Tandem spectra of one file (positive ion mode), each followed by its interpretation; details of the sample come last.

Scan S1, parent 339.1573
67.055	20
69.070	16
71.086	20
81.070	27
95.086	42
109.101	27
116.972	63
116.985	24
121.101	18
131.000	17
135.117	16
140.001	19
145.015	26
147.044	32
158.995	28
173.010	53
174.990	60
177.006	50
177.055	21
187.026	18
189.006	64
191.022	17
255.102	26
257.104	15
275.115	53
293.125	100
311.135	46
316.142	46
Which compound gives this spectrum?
Fragments with one fitting formula: 135.117 C10H15+, 121.101 C9H13+, 109.101 C8H13+, 95.086 C7H11+, 81.070 C6H9+, 71.086 C5H11+, 69.070 C5H9+, 67.055 C5H7+. tR 6.7 min.

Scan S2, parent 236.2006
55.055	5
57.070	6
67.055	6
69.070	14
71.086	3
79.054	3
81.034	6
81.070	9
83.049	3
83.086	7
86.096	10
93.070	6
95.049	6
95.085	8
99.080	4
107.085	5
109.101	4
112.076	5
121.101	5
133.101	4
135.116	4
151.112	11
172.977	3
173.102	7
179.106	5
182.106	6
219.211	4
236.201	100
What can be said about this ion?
Probably FA 10:2 amide of piperidine, C15H25NO, as [M+H]+. tR 6.3 min.
Peaks: 55.055 C4H7+; 57.070 C4H9+; 67.055 C5H7+; 69.070 C5H9+; 71.086 C5H11+; 79.054 C6H7+; 81.034 C5H5O+; 81.070 C6H9+; 83.049 C5H7O+; 83.086 C6H11+; 86.096 C5H12N+; 93.070 C7H9+; 95.049 C6H7O+; 95.085 C7H11+; 99.080 C6H11O+; 107.085 C8H11+; 109.101 C8H13+; 112.076 C6H10NO+; 121.101 C9H13+; 133.101 C10H13+; 135.116 C10H15+; 151.112 C10H15O+ (C5H11N lost); 236.201 C15H26NO+ precursor

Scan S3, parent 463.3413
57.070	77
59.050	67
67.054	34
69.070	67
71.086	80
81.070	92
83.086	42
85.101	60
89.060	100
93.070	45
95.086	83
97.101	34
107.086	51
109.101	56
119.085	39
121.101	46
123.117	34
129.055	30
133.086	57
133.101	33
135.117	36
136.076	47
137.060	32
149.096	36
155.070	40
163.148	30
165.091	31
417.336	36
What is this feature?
Tentative composition C28H47O5+. This scan alone may not settle the call. tR 6.5 min.
Peaks: 57.070 C4H9+; 59.050 C3H7O+; 67.054 C5H7+; 69.070 C5H9+; 71.086 C5H11+; 81.070 C6H9+; 83.086 C6H11+; 85.101 C6H13+; 93.070 C7H9+; 95.086 C7H11+; 97.101 C7H13+; 107.086 C8H11+; 109.101 C8H13+; 119.085 C9H11+; 121.101 C9H13+; 123.117 C9H15+; 129.055 C6H9O3+; 133.101 C10H13+; 135.117 C10H15+; 137.060 C8H9O2+; 149.096 C10H13O+; 155.070 C8H11O3+; 163.148 C12H19+; 165.091 C10H13O2+; 417.336 C27H45O3+ (CH2O2 lost)

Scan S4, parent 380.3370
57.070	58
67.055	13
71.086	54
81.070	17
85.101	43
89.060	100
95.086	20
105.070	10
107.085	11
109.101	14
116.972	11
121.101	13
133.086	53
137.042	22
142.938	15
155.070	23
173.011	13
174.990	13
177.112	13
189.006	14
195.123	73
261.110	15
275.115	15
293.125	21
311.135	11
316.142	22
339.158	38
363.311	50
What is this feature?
[M+NH4]+ of C20H42O5; a weak lead is 3,6,9,12-Tetraoxatetracosan-1-ol, CCCCCCCCCCCCOCCOCCOCCOCCO or something close to it. tR 6.6 min.
Peaks: 57.070 C4H9+; 67.055 C5H7+; 71.086 C5H11+; 81.070 C6H9+; 85.101 C6H13+; 95.086 C7H11+; 105.070 C8H9+; 107.085 C8H11+; 109.101 C8H13+; 121.101 C9H13+; 195.123 C8H19O5+; 363.311 C20H43O5+ (NH3 lost)
Possible structures for C20H42O5 [M+NH4]+ (probability): 3,6,9,12-Tetraoxatetracosan-1-ol, CCCCCCCCCCCCOCCOCCOCCOCCO (52%); not listed (48%)

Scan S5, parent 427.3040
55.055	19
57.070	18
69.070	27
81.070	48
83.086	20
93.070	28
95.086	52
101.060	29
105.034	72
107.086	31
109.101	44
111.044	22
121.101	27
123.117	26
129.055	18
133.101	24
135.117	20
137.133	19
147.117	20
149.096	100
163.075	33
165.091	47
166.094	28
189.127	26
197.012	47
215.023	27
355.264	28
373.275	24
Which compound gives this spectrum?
Tentative composition C24H43O6+. tR 6.4 min.
Peaks: 55.055 C4H7+; 57.070 C4H9+; 69.070 C5H9+; 81.070 C6H9+; 83.086 C6H11+; 93.070 C7H9+; 95.086 C7H11+; 101.060 C5H9O2+; 105.034 C7H5O+; 107.086 C8H11+; 109.101 C8H13+; 111.044 C6H7O2+; 121.101 C9H13+; 123.117 C9H15+; 129.055 C6H9O3+; 133.101 C10H13+; 135.117 C10H15+; 137.133 C10H17+; 147.117 C11H15+; 149.096 C10H13O+; 163.075 C10H11O2+; 165.091 C10H13O2+; 189.127 C13H17O+; 355.264 C24H35O2+ (H8O4 lost); 373.275 C24H37O3+ (3 H2O lost)

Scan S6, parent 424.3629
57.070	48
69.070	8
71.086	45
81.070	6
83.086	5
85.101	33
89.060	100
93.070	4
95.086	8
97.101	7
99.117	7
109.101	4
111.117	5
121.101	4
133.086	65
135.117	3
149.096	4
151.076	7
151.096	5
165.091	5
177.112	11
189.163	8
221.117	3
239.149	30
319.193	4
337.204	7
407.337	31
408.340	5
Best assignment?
[M+NH4]+ of C22H46O6; a weak lead is Laureth-5, CCCCCCCCCCCCOCCOCCOCCOCCOCCO or something close to it. tR 6.6 min.
Peaks: 57.070 C4H9+; 69.070 C5H9+; 71.086 C5H11+; 81.070 C6H9+; 83.086 C6H11+; 85.101 C6H13+; 95.086 C7H11+; 97.101 C7H13+; 99.117 C7H15+; 109.101 C8H13+; 111.117 C8H15+; 151.076 C9H11O2+; 151.096 C6H15O4+; 165.091 C10H13O2+; 189.163 C14H21+; 239.149 C10H23O6+; 407.337 C22H47O6+ (NH3 lost)
Possible structures for C22H46O6 [M+NH4]+ (probability): Laureth-5, CCCCCCCCCCCCOCCOCCOCCOCCOCCO (68%); CCCCCC(C)CCCCCOCCOCCOCCOCCOCCO (7%); CCCCCCCCC(C)CCOCCOCCOCCOCCOCCO (6%); CCCCCCC(C)CCCCOCCOCCOCCOCCOCCO (3%); not listed (16%)

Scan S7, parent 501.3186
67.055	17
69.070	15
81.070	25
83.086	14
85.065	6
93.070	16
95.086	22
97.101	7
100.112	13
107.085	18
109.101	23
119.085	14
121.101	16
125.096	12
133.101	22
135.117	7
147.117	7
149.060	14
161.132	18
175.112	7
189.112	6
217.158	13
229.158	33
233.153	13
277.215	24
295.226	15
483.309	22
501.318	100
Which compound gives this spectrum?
Tentative composition C30H45O6+. This scan alone may not settle the call. tR 6.1 min.
Peaks: 67.055 C5H7+; 69.070 C5H9+; 81.070 C6H9+; 83.086 C6H11+; 85.065 C5H9O+; 93.070 C7H9+; 95.086 C7H11+; 97.101 C7H13+; 107.085 C8H11+; 109.101 C8H13+; 119.085 C9H11+; 121.101 C9H13+; 125.096 C8H13O+; 133.101 C10H13+; 135.117 C10H15+; 147.117 C11H15+; 149.060 C9H9O2+; 161.132 C12H17+; 175.112 C12H15O+; 189.112 C9H17O4+; 217.158 C15H21O+; 229.158 C16H21O+; 233.153 C15H21O2+; 277.215 C18H29O2+; 295.226 C18H31O3+; 483.309 C30H43O5+ (H2O lost); 501.318 C30H45O6+ precursor

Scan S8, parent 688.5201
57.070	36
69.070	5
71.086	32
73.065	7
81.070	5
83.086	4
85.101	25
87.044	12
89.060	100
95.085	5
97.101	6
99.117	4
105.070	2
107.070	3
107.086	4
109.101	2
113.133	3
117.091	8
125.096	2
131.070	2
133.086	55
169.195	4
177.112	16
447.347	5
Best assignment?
[M+NH4]+ of C34H70O12; a weak lead is CCCCCCCCCCCCOCCOCCOCCOCCOCCOCCOCCOCCOCCOCCOCCO or something close to it. Likely class: Organooxygen compounds. tR 6.7 min.
Peaks: 57.070 C4H9+; 69.070 C5H9+; 71.086 C5H11+; 73.065 C4H9O+; 81.070 C6H9+; 85.101 C6H13+; 87.044 C4H7O2+; 89.060 C4H9O2+; 95.085 C7H11+; 97.101 C7H13+; 107.086 C8H11+; 117.091 C6H13O2+; 133.086 C6H13O3+; 177.112 C8H17O4+
Possible structures for C34H70O12 [M+NH4]+ (probability): CCCCCCCCCCCCOCCOCCOCCOCCOCCOCCOCCOCCOCCOCCOCCO (56%); not listed (44%)

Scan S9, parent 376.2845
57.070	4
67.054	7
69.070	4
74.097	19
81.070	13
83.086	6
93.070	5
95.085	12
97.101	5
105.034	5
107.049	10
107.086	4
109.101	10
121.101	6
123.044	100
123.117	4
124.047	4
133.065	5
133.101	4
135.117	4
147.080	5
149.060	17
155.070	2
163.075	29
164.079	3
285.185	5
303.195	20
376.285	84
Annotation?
Ion C23H38NO3+, likely [M+H]+ of C23H37NO3; structure open. tR 6.4 min.
Peaks: 67.054 C5H7+; 69.070 C5H9+; 74.097 C4H12N+; 81.070 C6H9+; 83.086 C6H11+; 93.070 C7H9+; 95.085 C7H11+; 97.101 C7H13+; 105.034 C7H5O+; 107.049 C7H7O+; 107.086 C8H11+; 109.101 C8H13+; 121.101 C9H13+; 123.044 C7H7O2+; 123.117 C9H15+; 133.065 C9H9O+; 135.117 C10H15+; 147.080 C10H11O+; 149.060 C9H9O2+; 163.075 C10H11O2+; 303.195 C19H27O3+ (C4H11N lost); 376.285 C23H38NO3+ precursor
Possible structures for C23H37NO3 [M+H]+ (probability): CC(C)CNC(=O)C=CCCCCCCCCCCc1ccc(O)c(O)c1 (in silico) (14%); not listed (86%)

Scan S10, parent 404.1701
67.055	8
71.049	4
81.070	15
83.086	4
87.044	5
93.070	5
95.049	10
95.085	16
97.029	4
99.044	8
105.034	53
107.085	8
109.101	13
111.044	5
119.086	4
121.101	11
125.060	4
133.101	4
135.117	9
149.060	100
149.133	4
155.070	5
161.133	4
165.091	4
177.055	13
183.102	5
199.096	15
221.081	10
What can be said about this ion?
Tentative composition C21H26NO7+. This ion alone may not settle the call. tR 6.1 min.
Peaks: 67.055 C5H7+; 71.049 C4H7O+; 81.070 C6H9+; 83.086 C6H11+; 87.044 C4H7O2+; 93.070 C7H9+; 95.049 C6H7O+; 95.085 C7H11+; 99.044 C5H7O2+; 105.034 C7H5O+; 107.085 C8H11+; 109.101 C8H13+; 111.044 C6H7O2+; 121.101 C9H13+; 125.060 C7H9O2+; 133.101 C10H13+; 135.117 C10H15+; 149.060 C9H9O2+; 155.070 C8H11O3+; 161.133 C12H17+; 165.091 C10H13O2+; 177.055 C10H9O3+; 183.102 C10H15O3+; 199.096 C10H15O4+; 221.081 C12H13O4+

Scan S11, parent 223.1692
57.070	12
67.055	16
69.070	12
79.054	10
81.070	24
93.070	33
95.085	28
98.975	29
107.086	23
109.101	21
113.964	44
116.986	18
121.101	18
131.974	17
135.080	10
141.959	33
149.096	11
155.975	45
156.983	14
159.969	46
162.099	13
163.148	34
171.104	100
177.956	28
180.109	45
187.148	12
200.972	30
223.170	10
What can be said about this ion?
The ion is C14H23O2+. Much of the strong signal is not assigned to this ion. tR 6.3 min.

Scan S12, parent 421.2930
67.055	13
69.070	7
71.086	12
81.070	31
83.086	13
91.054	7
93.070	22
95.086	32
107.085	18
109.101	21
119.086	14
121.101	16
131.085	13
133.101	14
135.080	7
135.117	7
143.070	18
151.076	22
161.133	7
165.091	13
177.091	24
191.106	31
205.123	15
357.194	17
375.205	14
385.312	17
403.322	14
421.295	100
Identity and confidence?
Fragments with one fitting formula: 161.133 C12H17+, 151.076 C9H11O2+, 135.117 C10H15+, 133.101 C10H13+, 131.085 C10H11+, 121.101 C9H13+, 119.086 C9H11+, 109.101 C8H13+, 107.085 C8H11+, 95.086 C7H11+, 93.070 C7H9+, 91.054 C7H7+, 83.086 C6H11+, 81.070 C6H9+, 71.086 C5H11+, 69.070 C5H9+, 67.055 C5H7+. Often a marker: 91.054 (benzyl or tropylium); isomers are possible. Ranked ion formulas (unconfirmed): C25H41O5+ (score 0.23, explains 82%). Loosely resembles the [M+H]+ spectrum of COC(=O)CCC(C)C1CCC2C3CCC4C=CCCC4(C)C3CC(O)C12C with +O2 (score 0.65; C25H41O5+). tR 6.2 min.

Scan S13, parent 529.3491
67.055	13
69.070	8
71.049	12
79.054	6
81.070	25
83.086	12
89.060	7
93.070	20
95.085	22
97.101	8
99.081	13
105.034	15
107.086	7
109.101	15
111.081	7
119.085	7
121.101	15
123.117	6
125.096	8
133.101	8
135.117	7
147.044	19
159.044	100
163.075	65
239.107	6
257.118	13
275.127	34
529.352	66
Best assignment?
Fragments with one fitting formula: 135.117 C10H15+, 133.101 C10H13+, 123.117 C9H15+, 121.101 C9H13+, 119.085 C9H11+, 109.101 C8H13+, 107.086 C8H11+, 99.081 C6H11O+, 97.101 C7H13+, 95.085 C7H11+, 93.070 C7H9+, 89.060 C4H9O2+, 83.086 C6H11+, 81.070 C6H9+, 79.054 C6H7+, 71.049 C4H7O+, 69.070 C5H9+, 67.055 C5H7+. Ranked ion formulas (unconfirmed): C32H49O6+ (score 0.14, explains 100%). tR 6.3 min.

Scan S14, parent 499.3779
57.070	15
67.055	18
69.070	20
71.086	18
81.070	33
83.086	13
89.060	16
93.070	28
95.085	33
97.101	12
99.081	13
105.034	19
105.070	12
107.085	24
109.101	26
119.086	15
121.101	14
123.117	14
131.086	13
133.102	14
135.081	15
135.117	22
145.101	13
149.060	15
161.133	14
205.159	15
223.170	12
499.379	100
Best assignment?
Fragments with one fitting formula: 161.133 C12H17+, 145.101 C11H13+, 135.117 C10H15+, 135.081 C9H11O+, 133.102 C10H13+, 131.086 C10H11+, 123.117 C9H15+, 121.101 C9H13+, 119.086 C9H11+, 109.101 C8H13+, 107.085 C8H11+, 105.070 C8H9+, 99.081 C6H11O+, 97.101 C7H13+, 95.085 C7H11+, 93.070 C7H9+, 89.060 C4H9O2+, 83.086 C6H11+, 81.070 C6H9+, 71.086 C5H11+, 69.070 C5H9+, 67.055 C5H7+, 57.070 C4H9+. Often a marker: 89.060 (polyethylene glycol unit); isomers are possible. tR 6.3 min.

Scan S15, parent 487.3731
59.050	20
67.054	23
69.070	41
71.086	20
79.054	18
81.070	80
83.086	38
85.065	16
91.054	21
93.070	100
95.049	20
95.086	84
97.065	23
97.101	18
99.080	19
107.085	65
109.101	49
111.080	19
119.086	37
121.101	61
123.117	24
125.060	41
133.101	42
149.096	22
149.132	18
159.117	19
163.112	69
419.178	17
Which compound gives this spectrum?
Fragments with one fitting formula: 159.117 C12H15+, 149.132 C11H17+, 133.101 C10H13+, 123.117 C9H15+, 121.101 C9H13+, 119.086 C9H11+, 109.101 C8H13+, 107.085 C8H11+, 97.101 C7H13+, 95.086 C7H11+, 95.049 C6H7O+, 93.070 C7H9+, 91.054 C7H7+, 85.065 C5H9O+, 83.086 C6H11+, 81.070 C6H9+, 79.054 C6H7+, 71.086 C5H11+, 69.070 C5H9+, 67.054 C5H7+, 59.050 C3H7O+. Often a marker: 91.054 (benzyl or tropylium); isomers are possible. tR 6.2 min.

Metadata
Source: Homo sapiens
Instrument: Q Exactive
Study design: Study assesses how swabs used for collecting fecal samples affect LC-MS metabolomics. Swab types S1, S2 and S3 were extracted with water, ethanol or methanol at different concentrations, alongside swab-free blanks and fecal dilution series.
Material: feces
Method: C18 RP-UHPLC Q Exactive positive
Dose: 20 mg feces
Dataset: Mass Spectrometric Assessment of Swabs Used for Sample Collection
